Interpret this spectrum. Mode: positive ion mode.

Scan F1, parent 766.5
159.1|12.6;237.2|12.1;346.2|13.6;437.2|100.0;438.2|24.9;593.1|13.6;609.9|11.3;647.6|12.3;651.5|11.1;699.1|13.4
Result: Best ion formula, uncertain: C43H77NO8P+. Retention 5.5 min.

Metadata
Organism or sample type: Homo sapiens
Mass spectrometer: maXis
Preparation in this study: Sputum extracted sequentially with ethyl acetate then methanol, dried, redissolved in methanol; Bruker maXis qTOF, water/acetonitrile gradient with 0.1% formic acid, positive mode data-dependent MS/MS.
Sample: clinical group: cystic fibrosis; extract: ethyl acetate then methanol; material: sputum
Title: Old Sputum Longitudinal
Tags: CF sputum
